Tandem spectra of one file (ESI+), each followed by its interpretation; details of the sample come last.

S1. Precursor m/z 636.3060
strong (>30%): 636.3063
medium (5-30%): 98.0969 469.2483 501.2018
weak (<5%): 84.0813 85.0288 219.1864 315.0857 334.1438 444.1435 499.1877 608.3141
Low-mass fragments fit 98.0969 C6H12N+. Formula candidates: C38H42N3O6+ 0.09. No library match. Retention time: 326 s.

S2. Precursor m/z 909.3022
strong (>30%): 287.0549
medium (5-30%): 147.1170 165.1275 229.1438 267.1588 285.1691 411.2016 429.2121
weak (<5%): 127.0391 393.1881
Ion formula probably C42H53O22+. Retention time: 341 s.
Annotated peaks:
429.2121 C21H33O9+
411.2016 C21H31O8+
287.0549 C15H11O6+
285.1691 C15H25O5+
267.1588 C15H23O4+
229.1438 C12H21O4+
165.1275 C11H17O+
147.1170 C11H15+
127.0391 C6H7O3+
Candidates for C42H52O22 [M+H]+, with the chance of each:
CC(=O)OCC1OC(OC2C(O)C(Oc3c(-c4ccc(O)cc4)oc4c(CC=C(C)C)c(OC5OC(CO)C(O)C(O)C5O)cc(O)c4c3=O)OC(C)C2OC(C)=O)C(O)C(O)C1O 0.22
other 0.78

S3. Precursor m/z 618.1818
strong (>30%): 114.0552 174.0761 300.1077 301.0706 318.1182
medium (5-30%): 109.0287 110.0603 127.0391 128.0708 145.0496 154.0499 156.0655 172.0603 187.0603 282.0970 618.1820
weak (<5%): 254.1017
Formula candidates: C29H32NO14+ 0.86. If C29H32NO14+: assigned ions: 318.1182 C13H20NO8+, 301.0706 C16H13O6+, 300.1077 C13H18NO7+, 282.0970 C13H16NO6+, 187.0603 C8H11O5+, 174.0761 C7H12NO4+, 172.0603 C7H10NO4+, 156.0655 C7H10NO3+, 154.0499 C7H8NO3+, 145.0496 C6H9O4+, 127.0391 C6H7O3+, 109.0287 C6H5O2+. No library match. Retention time: 321 s.

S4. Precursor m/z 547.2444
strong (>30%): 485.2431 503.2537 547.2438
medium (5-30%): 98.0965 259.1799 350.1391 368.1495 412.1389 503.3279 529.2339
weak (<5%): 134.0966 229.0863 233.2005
Precursor loses CO2 to 503.2537. Low-mass fragments fit 98.0965 C6H12N+. Formula candidates: C31H35N2O7+ 0.47. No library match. Retention time: 353 s.

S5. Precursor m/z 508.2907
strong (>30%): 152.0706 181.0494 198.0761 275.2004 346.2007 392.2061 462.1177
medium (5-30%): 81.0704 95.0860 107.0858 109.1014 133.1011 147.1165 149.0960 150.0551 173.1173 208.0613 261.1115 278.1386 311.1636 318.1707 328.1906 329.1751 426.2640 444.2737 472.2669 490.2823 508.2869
Ion C27H42NO8+, likely [M+H]+ of C27H41NO8; structure open. Retention time: 331 s.
Annotated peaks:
508.2869 precursor
444.2737 C26H38NO5+ loss of CH2O2 + H2O
426.2640 C26H36NO4+ loss of CH6O4
392.2061 C21H30NO6+
346.2007 C20H28NO4+
329.1751 C20H25O4+
328.1906 C20H26NO3+
318.1707 C18H24NO4+
278.1386 C15H20NO4+
275.2004 C18H27O2+
261.1115 C15H17O4+
208.0613 C10H10NO4+
198.0761 C9H12NO4+
181.0494 C9H9O4+
173.1173 C9H17O3+
152.0706 C8H10NO2+
150.0551 C8H8NO2+
149.0960 C10H13O+
147.1165 C11H15+
133.1011 C10H13+
109.1014 C8H13+
107.0858 C8H11+
95.0860 C7H11+
81.0704 C6H9+

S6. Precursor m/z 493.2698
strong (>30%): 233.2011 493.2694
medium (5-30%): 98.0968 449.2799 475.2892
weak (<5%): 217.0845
Ion formula probably C29H37N2O5+. Retention time: 333 s.
Annotated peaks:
493.2694 precursor
449.2799 C28H37N2O3+ loss of CO2
233.2011 C15H25N2+
98.0968 C6H12N+
Candidates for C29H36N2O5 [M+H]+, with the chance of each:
COc1cc(OC)c2c(C)c(CC(=O)N3CCCC4=CC5CC(CN6CCCCC56)C43)c(=O)oc2c1 0.22
COc1ccc2c(C)c(CC(=O)N3CCCC4=CC5CC(CN6CCCCC56)C43)c(=O)oc2c1OC 0.17
other 0.61

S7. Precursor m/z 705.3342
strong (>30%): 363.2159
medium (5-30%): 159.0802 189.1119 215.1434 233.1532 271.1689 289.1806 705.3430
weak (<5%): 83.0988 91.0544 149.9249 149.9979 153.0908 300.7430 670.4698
Formula candidates: C33H53O16+ 0.51. The first would be C33H52O16 as [M+H]+. If C33H53O16+: assigned ions: 363.2159 C21H31O5+, 289.1806 C18H25O3+, 271.1689 C18H23O2+, 233.1532 C15H21O2+, 215.1434 C15H19O+, 189.1119 C9H17O4+, 159.0802 C11H11O+, 153.0908 C9H13O2+. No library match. Retention time: 345 s.

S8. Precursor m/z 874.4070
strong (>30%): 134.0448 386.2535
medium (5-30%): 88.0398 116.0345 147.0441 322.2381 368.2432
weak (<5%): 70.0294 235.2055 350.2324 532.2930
Low-mass fragments fit 116.0345 C4H6NO3+, 88.0398 C3H6NO2+. No formula scored well. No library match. Retention time: 320 s.

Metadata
Sample origin: Baptisia
Mass spectrometer: Orbitrap Fusion
Study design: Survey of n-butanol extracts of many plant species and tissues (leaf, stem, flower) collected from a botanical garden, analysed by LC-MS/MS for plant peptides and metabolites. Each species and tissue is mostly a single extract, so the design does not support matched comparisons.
Setting: botanical garden, adult live plants
Project: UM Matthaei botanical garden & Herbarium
Tags: Plant peptides
